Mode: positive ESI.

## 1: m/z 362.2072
86.0970 (32, C5H12N+), 100.0743 (7, C5H10NO+), 110.0705 (7, C5H8N3+), 116.0705 (50, C5H10NO2+), 117.0749 (5), 120.0811 (98, C8H10N+), 121.0844 (12), 132.1017 (5, C6H14NO2+), 183.1092 (4), 201.1339 (15), 202.1234 (7, C13H16NO+), 215.1430 (7, C15H19O+), 217.1339 (26, C13H17N2O+), 219.1479 (9, C13H19N2O+), 229.1203 (19), 230.1182 (18, C14H16NO2+), 243.1328 (15, C11H19N2O4+), 245.1285 (20, C14H17N2O2+), 247.1438 (81, C14H19N2O2+), 248.1458 (19), 263.1396 (33, C14H19N2O3+ (loss of C5H9NO)), 265.1569 (4), 276.1699 (6, C15H22N3O2+ (loss of C4H6O2)), 345.1800 (10, C19H25N2O4+ (loss of NH3)), 360.1978 (26), 362.2072 (100, precursor)
Annotation: Tentatively Val-Phe-Pro, CC(C)C(N)C(=O)NC(Cc1ccccc1)C(=O)N1CCCC1C(=O)O or a related isomer (C19H27N3O4, [M+H]+). Estimated probability 0.51. Retention time: 2.5 min.

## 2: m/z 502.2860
84.0427 (7), 86.0966 (33, C5H12N+), 101.0698 (9), 116.0704 (15, C5H10NO2+), 120.0818 (12, C8H10N+), 131.1179 (12, C6H15N2O+), 136.0770 (10, C8H10NO+), 147.1155 (8, C11H15+), 173.0926 (10, C7H13N2O3+), 187.1076 (15, C8H15N2O3+), 197.1297 (16, C10H17N2O2+), 199.1105 (7, C14H15O+), 201.1241 (8, C9H17N2O3+), 203.1035 (8, C8H15N2O4+), 215.1398 (20, C10H19N2O3+), 217.1165 (9), 229.1554 (12, C11H21N2O3+), 230.1140 (16, C9H16N3O4+), 242.1500 (54, C11H20N3O3+), 243.1360 (23), 260.1595 (16, C11H22N3O4+), 261.1425 (16, C11H21N2O5+), 272.1619 (9), 314.1732 (13), 371.1893 (17, C16H27N4O6+), 499.2723 (11), 500.2690 (21), 502.2851 (100, precursor)
Annotation: Tentative composition C22H40N5O8+. This spectrum alone may not be enough to confirm it. Estimated probability 0.59. Retention time: 2.4 min.

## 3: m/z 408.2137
86.0965 (38, C5H12N+), 116.0709 (9, C5H10NO2+), 119.0497 (7, C8H7O+), 120.0817 (100, C8H10N+), 121.0839 (9), 129.1021 (7, C6H13N2O+), 130.0522 (7), 136.0769 (23, C8H10NO+), 148.0599 (11, C5H10NO4+), 156.0786 (7, C9H11NNa+), 160.0429 (6), 169.1331 (7, C9H17N2O+), 187.1073 (7), 211.1471 (8), 215.1359 (7, C8H20N2NaO3+), 228.1340 (7), 229.1184 (7), 233.1651 (38, C14H21N2O+), 250.1198 (7), 251.1047 (7), 261.1585 (57), 262.1637 (7), 263.1398 (8), 278.1076 (9), 279.0955 (8, C11H16N2NaO5+), 292.1276 (9), 406.2347 (12), 408.2147 (44, precursor)
Annotation: Tentative composition C18H31N3NaO6+. Another ion of the same compound would help confirm this. Estimated probability 0.70. Retention time: 2.3 min.

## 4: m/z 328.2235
86.0965 (7, C5H12N+), 116.0701 (6, C5H10NO2+), 136.0760 (2, C8H10NO+), 169.1343 (4, C9H17N2O+), 183.1500 (10, C10H19N2O+), 185.1655 (6, C10H21N2O+), 197.1282 (4, C10H17N2O2+), 211.1444 (20, C11H19N2O2+), 212.1471 (4), 213.1599 (13, C11H21N2O2+), 215.1394 (51, C10H19N2O3+), 216.1435 (6), 229.1561 (6, C11H21N2O3+ (loss of C5H9NO)), 231.1684 (3, C11H23N2O3+ (loss of C5H7NO)), 326.2076 (2), 328.2234 (100, precursor)
Annotation: Tentatively Ile-Pro-Val, CCC(C)C(N)C(=O)N1CCCC1C(=O)NC(C(=O)O)C(C)C or a related isomer (C16H29N3O4, [M+H]+). Estimated probability 0.51. Retention time: 2.3 min.
Chance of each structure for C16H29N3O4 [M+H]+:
  Ile-Pro-Val, CCC(C)C(N)C(=O)N1CCCC1C(=O)NC(C(=O)O)C(C)C, p=0.14
  Leu-Pro-Val, CC(C)CC(N)C(=O)N1CCCC1C(=O)NC(C(=O)O)C(C)C, p=0.06
  Leu-Val-Pro, CC(C)CC(N)C(=O)NC(C(=O)N1CCCC1C(=O)O)C(C)C, p=0.03
  something else, p=0.77

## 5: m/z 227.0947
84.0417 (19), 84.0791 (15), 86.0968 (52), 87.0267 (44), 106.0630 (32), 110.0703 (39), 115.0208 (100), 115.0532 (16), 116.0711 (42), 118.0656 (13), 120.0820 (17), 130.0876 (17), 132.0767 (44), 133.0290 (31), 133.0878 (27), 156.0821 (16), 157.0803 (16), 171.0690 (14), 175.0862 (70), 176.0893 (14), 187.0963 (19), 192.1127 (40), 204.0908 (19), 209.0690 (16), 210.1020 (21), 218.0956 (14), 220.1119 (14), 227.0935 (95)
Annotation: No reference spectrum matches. Formula: undetermined. Fragments with one fitting formula: 118.0656 C8H8N+, 86.0968 C5H12N+, 84.0791 C5H10N+. Retention time: 2.4 min.

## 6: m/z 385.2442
86.0960 (75, C5H12N+), 101.0710 (16, C4H9N2O+), 116.0721 (49, C5H10NO2+), 120.0796 (24, C8H10N+), 123.0556 (10, C6H7N2O+), 127.0859 (26, C6H11N2O+), 129.1029 (20, C6H13N2O+), 132.1040 (12), 136.0764 (13, C8H10NO+), 143.1201 (40), 155.0816 (31, C7H11N2O2+), 157.0972 (16, C7H13N2O2+), 160.0422 (10), 171.1125 (23, C8H15N2O2+), 173.0945 (14), 182.1186 (21, C10H16NO2+), 201.1221 (11, C9H17N2O3+), 215.1401 (86, C10H19N2O3+), 216.1383 (10), 229.1559 (100, C11H21N2O3+), 230.1598 (12), 240.1692 (17, C12H22N3O2+), 268.1692 (20), 270.1820 (45, C13H24N3O3+), 286.1788 (22), 377.1826 (10), 383.2310 (19), 385.2430 (48, precursor)
Annotation: Ion C18H33N4O5+, likely [M+H]+ of C18H32N4O5; structure open. Estimated probability 0.87. Retention time: 2.6 min.

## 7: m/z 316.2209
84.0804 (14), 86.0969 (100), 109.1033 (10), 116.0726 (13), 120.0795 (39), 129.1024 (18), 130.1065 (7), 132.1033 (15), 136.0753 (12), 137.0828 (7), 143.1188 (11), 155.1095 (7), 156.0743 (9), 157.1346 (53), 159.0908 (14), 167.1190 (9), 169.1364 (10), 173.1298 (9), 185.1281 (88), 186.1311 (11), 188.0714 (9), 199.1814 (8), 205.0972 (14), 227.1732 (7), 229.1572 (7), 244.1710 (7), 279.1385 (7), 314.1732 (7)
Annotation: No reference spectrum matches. Candidate ion formulas, none certain: C15H30N3O4+ (73% of fragment height). Fragments with one fitting formula: 132.1033 C6H14NO2+, 86.0969 C5H12N+, 84.0804 C5H10N+. Retention time: 2.6 min.

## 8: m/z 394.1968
86.0959 (17, C5H12N+), 102.0541 (8, C4H8NO2+), 116.0701 (9, C5H10NO2+), 118.0861 (9, C5H12NO2+), 120.0810 (100, C8H10N+), 121.0851 (8), 132.0806 (9, C9H10N+), 136.0764 (55, C8H10NO+), 160.0433 (15), 175.0882 (6, C10H11N2O+), 177.1028 (17, C10H13N2O+), 183.1139 (9, C9H15N2O2+), 229.1184 (16, C10H17N2O4+), 229.1540 (43, C11H21N2O3+), 233.1309 (9), 247.1296 (12, C10H19N2O5+), 249.1236 (27, C13H17N2O3+), 249.1589 (17, C14H21N2O2+), 261.1240 (9, C14H17N2O3+), 263.1430 (11), 276.1327 (13, C14H18N3O3+), 277.1190 (63, C14H17N2O4+), 277.1539 (18, C15H21N2O3+), 278.1202 (8), 350.1522 (42), 351.1577 (7), 392.2168 (56), 394.1956 (28, precursor)
Annotation: Tentative composition C19H28N3O6+. Estimated probability 0.59. Retention time: 2.6 min.
Chance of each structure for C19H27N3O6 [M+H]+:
  Phe-Glu-Val, CC(C)C(NC(=O)C(CCC(=O)O)NC(=O)C(N)Cc1ccccc1)C(=O)O, p=0.19
  Glu-Phe-Val, CC(C)C(NC(=O)C(Cc1ccccc1)NC(=O)C(N)CCC(=O)O)C(=O)O, p=0.06
  something else, p=0.75

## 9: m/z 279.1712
86.0962 (12, C5H12N+), 120.0111 (5), 120.0812 (100, C8H10N+), 121.0843 (10), 132.1019 (7, C6H14NO2+), 143.1196 (5), 173.1300 (5, C8H17N2O2+), 233.1663 (5, C14H21N2O+ (loss of CH2O2)), 279.1706 (66, precursor)
Annotation: Tentatively H-Phe-Leu-OH, CC(C)CC(NC(=O)C(N)Cc1ccccc1)C(=O)O or a related isomer (C15H22N2O3, [M+H]+). Estimated probability 0.53. Retention time: 2.4 min.

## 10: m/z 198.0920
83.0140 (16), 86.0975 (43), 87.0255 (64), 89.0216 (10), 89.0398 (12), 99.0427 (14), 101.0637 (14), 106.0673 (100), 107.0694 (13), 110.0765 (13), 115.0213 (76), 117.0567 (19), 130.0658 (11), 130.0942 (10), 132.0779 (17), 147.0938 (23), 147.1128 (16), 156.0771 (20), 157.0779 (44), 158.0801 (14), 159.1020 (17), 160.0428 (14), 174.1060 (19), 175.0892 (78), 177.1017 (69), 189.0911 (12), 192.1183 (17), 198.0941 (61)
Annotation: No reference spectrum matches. Formula: undetermined. Fragments with one fitting formula: 86.0975 C5H12N+. Retention time: 2.4 min.

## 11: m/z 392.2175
86.0961 (16, C5H12N+), 116.0710 (9, C5H10NO2+), 120.0812 (87, C8H10N+), 130.0683 (8), 132.0813 (12, C9H10N+), 136.0764 (45, C8H10NO+), 160.0440 (7), 165.1027 (8, C9H13N2O+), 177.1036 (14, C10H13N2O+), 183.1131 (13, C9H15N2O2+), 189.0700 (8, C15H9+), 201.1254 (7), 229.1193 (23, C10H17N2O4+), 229.1558 (57, C11H21N2O3+), 233.1285 (12, C13H17N2O2+), 247.1298 (9, C10H19N2O5+), 249.1235 (28, C13H17N2O3+), 249.1598 (9, C14H21N2O2+), 261.0898 (10), 261.1255 (12), 263.1396 (9, C14H19N2O3+), 274.1163 (8, C14H16N3O3+), 276.1353 (20), 277.1200 (51), 277.1539 (11, C15H21N2O3+), 350.1550 (42), 351.1577 (8), 392.2195 (100, precursor)
Annotation: Ion C20H30N3O5+, likely [M+H]+ of C20H29N3O5; structure open. A better scan would help confirm this. Estimated probability 0.74. Retention time: 2.6 min.
Chance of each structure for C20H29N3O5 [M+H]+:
  Tyr-Pro-Ile, CCC(C)C(NC(=O)C1CCCN1C(=O)C(N)Cc1ccc(O)cc1)C(=O)O, p=0.17
  Tyr-Pro-Leu, CC(C)CC(NC(=O)C1CCCN1C(=O)C(N)Cc1ccc(O)cc1)C(=O)O, p=0.05
  Leu-Tyr-Pro, CC(C)CC(N)C(=O)NC(Cc1ccc(O)cc1)C(=O)N1CCCC1C(=O)O, p=0.04
  Tyr-Leu-Pro, CC(C)CC(NC(=O)C(N)Cc1ccc(O)cc1)C(=O)N1CCCC1C(=O)O, p=0.03
  Ile-Tyr-Pro, CCC(C)C(N)C(=O)NC(Cc1ccc(O)cc1)C(=O)N1CCCC1C(=O)O, p=0.03
  something else, p=0.68

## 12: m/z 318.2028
84.0437 (21, C4H6NO+), 84.0791 (18, C5H10N+), 86.0962 (100, C5H12N+), 102.0550 (17, C4H8NO2+), 110.0711 (16, C5H8N3+), 116.0685 (49), 120.0811 (73, C8H10N+), 129.1009 (19, C6H13N2O+), 132.1039 (23), 142.0879 (18, C7H12NO2+), 143.1196 (49), 147.1134 (33, C6H15N2O2+), 148.0607 (56, C5H10NO4+), 156.0757 (22, C6H10N3O2+), 171.1121 (24, C8H15N2O2+), 173.1290 (55, C8H17N2O2+), 187.1075 (22, C8H15N2O3+), 188.1111 (15), 201.1257 (54), 205.1183 (18, C8H17N2O4+), 213.1626 (24), 227.1752 (18, C12H23N2O2+ (loss of C2H5NO3)), 229.1540 (27, C11H21N2O3+ (loss of C3H7NO2)), 235.1148 (16), 277.1187 (18), 314.1756 (16), 316.6806 (19), 318.2023 (51, precursor)
Annotation: Ion C14H28N3O5+, likely [M+H]+ of C14H27N3O5; structure open. A better scan would help confirm this. Estimated probability 0.92. Retention time: 2.3 min.

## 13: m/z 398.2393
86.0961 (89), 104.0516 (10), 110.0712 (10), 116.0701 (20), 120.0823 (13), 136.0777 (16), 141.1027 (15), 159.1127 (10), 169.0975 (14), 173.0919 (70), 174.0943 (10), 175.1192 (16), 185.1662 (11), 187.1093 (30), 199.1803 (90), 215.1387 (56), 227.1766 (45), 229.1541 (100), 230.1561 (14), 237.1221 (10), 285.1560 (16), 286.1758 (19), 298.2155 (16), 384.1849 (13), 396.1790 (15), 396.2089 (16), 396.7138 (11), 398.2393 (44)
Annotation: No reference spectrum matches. Formula: undetermined. Fragments with one fitting formula: 116.0701 C5H10NO2+, 86.0961 C5H12N+. Retention time: 2.2 min.

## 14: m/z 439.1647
86.0963 (7, C5H12N+), 106.0647 (25, C7H8N+), 128.0526 (14, C6H10NS+), 134.0607 (7, C8H8NO+), 136.0761 (5, C8H10NO+), 147.0914 (8, C9H11N2+), 151.0852 (5, C8H11N2O+), 160.0425 (15, C6H10NO2S+), 174.0587 (46, C7H12NO2S+), 175.0873 (12, C10H11N2O+), 176.1104 (7, C8H18NOS+), 177.1014 (28, C10H13N2O+), 189.0697 (11), 191.0850 (47), 205.0980 (9, C11H13N2O2+), 213.1217 (6, C10H17N2O3+), 215.1381 (15, C10H19N2O3+), 229.1540 (8, C11H21N2O3+), 279.1183 (8, C14H19N2O2S+), 307.1110 (18, C15H19N2O3S+), 324.1364 (42), 325.1398 (8), 377.1611 (5), 394.1777 (8), 395.1743 (100, C18H27N4O4S+ (loss of CO2)), 396.1781 (19), 397.1737 (5), 439.1685 (9, precursor)
Annotation: Ion C19H27N4O6S+, likely [M+H]+ of C19H26N4O6S; structure open. Estimated probability 0.87. Retention time: 2.3 min.

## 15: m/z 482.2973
86.0962 (9, C5H12N+), 110.0721 (5, C5H8N3+), 120.0820 (9, C8H10N+), 130.0655 (3, C9H8N+), 136.0753 (9, C8H10NO+), 139.0870 (5, C7H11N2O+), 141.1025 (20, C7H13N2O+), 155.0822 (7, C7H11N2O2+), 156.0801 (4, C11H10N+), 159.0913 (4, C10H11N2+), 169.0981 (46, C8H13N2O2+), 169.1355 (4), 173.0929 (4, C7H13N2O3+), 183.1481 (5, C10H19N2O+), 201.1230 (3, C9H17N2O3+), 215.1401 (40, C10H19N2O3+), 216.1433 (5), 240.1680 (4), 254.1468 (3, C7H20N5O5+), 263.1432 (5, C19H19O+), 268.1649 (22, C13H22N3O3+), 269.1682 (4), 339.2413 (6), 479.2383 (3), 479.7631 (13), 480.2577 (16), 480.7664 (3), 482.2975 (100, precursor)
Annotation: Tentative composition C23H40N5O6+. Estimated probability 0.51. Retention time: 2.4 min.

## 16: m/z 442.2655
86.0962 (20, C5H12N+), 116.0704 (5, C5H10NO2+), 120.0807 (6, C8H10N+), 127.0868 (11, C6H11N2O+), 155.0814 (5, C7H11N2O2+), 160.0434 (6), 173.0921 (4, C7H13N2O3+), 183.1503 (6, C10H19N2O+), 186.1252 (14), 200.1394 (8, C9H18N3O2+), 213.0867 (5, C9H13N2O4+), 213.1236 (13, C10H17N2O3+), 214.1190 (8, C9H16N3O3+), 215.1398 (24, C10H19N2O3+), 217.1177 (10, C9H17N2O4+), 229.1558 (100, C11H21N2O3+), 230.1589 (11), 242.1492 (7, C11H20N3O3+), 327.2060 (5), 442.2632 (19, precursor)
Annotation: Ion C20H36N5O6+, likely [M+H]+ of C20H35N5O6; structure open. Estimated probability 0.87. Retention time: 2.4 min.
Chance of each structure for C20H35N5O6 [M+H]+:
  CCC(C)C(NC(=O)C1CCCN1C(=O)C(NC(=O)C(N)CC(N)=O)C(C)C)C(=O)O (in silico), p=0.07
  CC(C)CC(NC(=O)C1CCCN1C(=O)C(NC(=O)C(N)CC(N)=O)C(C)C)C(=O)O (in silico), p=0.05
  something else, p=0.88

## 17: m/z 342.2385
84.0783 (5), 86.0968 (59, C5H12N+), 110.0715 (14, C5H8N3+), 116.0716 (70, C5H10NO2+), 118.0874 (6, C5H12NO2+), 120.0801 (13, C8H10N+), 129.1022 (7, C6H13N2O+), 132.1000 (7), 136.0755 (13, C8H10NO+), 142.1232 (7, C8H16NO+), 147.1152 (6, C11H15+), 160.0446 (7), 167.0927 (7), 183.1521 (12), 187.1457 (18, C9H19N2O2+), 199.1802 (45, C11H23N2O+), 200.1843 (6), 211.1476 (9, C16H19+), 215.1412 (11), 227.1759 (51, C12H23N2O2+), 228.1795 (6), 229.1250 (9), 229.1553 (100, C11H21N2O3+), 230.1557 (15), 231.1675 (5), 239.1167 (10), 340.1909 (5), 342.2404 (67, precursor)
Annotation: Tentatively Ile-Leu-Pro, CCC(C)C(N)C(=O)NC(CC(C)C)C(=O)N1CCCC1C(=O)O or a related isomer (C17H31N3O4, [M+H]+). Estimated probability 0.50. Retention time: 2.6 min.

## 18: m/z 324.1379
84.0428 (14, C4H6NO+), 84.0814 (26, C5H10N+), 86.0967 (76, C5H12N+), 106.0651 (25, C7H8N+), 110.0717 (18, C5H8N3+), 116.0698 (22, C5H10NO2+), 118.0846 (11, C5H12NO2+), 120.0806 (100, C8H10N+), 129.1028 (41, C6H13N2O+), 147.0792 (23), 147.1113 (30, C6H15N2O2+), 160.0420 (30, C6H10NO2S+), 174.0597 (13, C7H12NO2S+), 175.0737 (14), 177.1034 (68, C10H13N2O+), 178.1049 (18), 183.1481 (20, C10H19N2O+), 189.0710 (26, C7H13N2O2S+), 205.0970 (41, C11H13N2O2+), 211.1444 (20, C11H19N2O2+), 215.1395 (19, C10H19N2O3+), 216.0860 (11, C13H14NS+), 229.1532 (32), 307.1118 (12, C15H19N2O3S+ (loss of NH3)), 313.7009 (15), 318.1843 (11), 322.1812 (23), 324.1381 (94, precursor)
Annotation: Tentatively CC1(C)SC(CNC(=O)C(N)c2ccccc2)NC1C(=O)O (C15H21N3O3S, [M+H]+). A better scan would help confirm this. Estimated probability 0.61. Retention time: 2.4 min.
Chance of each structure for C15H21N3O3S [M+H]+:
  CC1(C)SC(CNC(=O)C(N)c2ccccc2)NC1C(=O)O, p=0.61
  something else, p=0.39

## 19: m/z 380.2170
86.0960 (39, C5H12N+), 104.0540 (7), 110.0715 (9, C5H8N3+), 116.0703 (9, C5H10NO2+), 120.0809 (100, C8H10N+), 129.1024 (10, C6H13N2O+), 136.0750 (19, C8H10NO+), 147.1136 (8, C6H15N2O2+), 155.0826 (8, C7H11N2O2+), 166.0867 (8, C9H12NO2+), 171.0782 (6), 175.0887 (6), 201.1225 (6, C9H17N2O3+), 215.1025 (9, C9H15N2O4+), 219.0821 (13, C16H11O+), 223.1092 (7), 229.1196 (9, C10H17N2O4+), 229.1581 (7, C16H21O+), 233.1649 (47, C14H21N2O+), 235.1083 (8, C12H15N2O3+), 247.0758 (9), 261.1610 (58, C15H21N2O2+), 262.1176 (7, C13H16N3O3+), 262.1630 (15), 263.1399 (9, C14H19N2O3+), 362.2083 (19, C19H28N3O4+ (loss of H2O)), 378.1642 (28), 380.2140 (19, precursor)
Annotation: Tentative composition C19H30N3O5+. A better scan would help confirm this. Estimated probability 0.86. Retention time: 2.4 min.
Chance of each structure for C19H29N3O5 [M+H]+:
  Leu-Phe-Thr, CC(C)CC(N)C(=O)NC(Cc1ccccc1)C(=O)NC(C(=O)O)C(C)O, p=0.11
  Ile-Phe-Thr, CCC(C)C(N)C(=O)NC(Cc1ccccc1)C(=O)NC(C(=O)O)C(C)O, p=0.06
  Phe-Ile-Thr, CCC(C)C(NC(=O)C(N)Cc1ccccc1)C(=O)NC(C(=O)O)C(C)O, p=0.06
  Leu-Thr-Phe, CC(C)CC(N)C(=O)NC(C(=O)NC(Cc1ccccc1)C(=O)O)C(C)O, p=0.04
  something else, p=0.73

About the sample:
Sample origin: Mus musculus
Mass spectrometer: maXis
Material: feces
Time: 11 months
Antibiotics: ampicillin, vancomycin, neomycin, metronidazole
Health: NASH, obesity, HCC,CD8KO, ABX
Genotype: Cd8a knockout
Method: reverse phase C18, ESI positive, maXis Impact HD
Treatment: high-fat diet
Extract: ethanol-water (9:1)
Strain: C57Bl/6
Dataset: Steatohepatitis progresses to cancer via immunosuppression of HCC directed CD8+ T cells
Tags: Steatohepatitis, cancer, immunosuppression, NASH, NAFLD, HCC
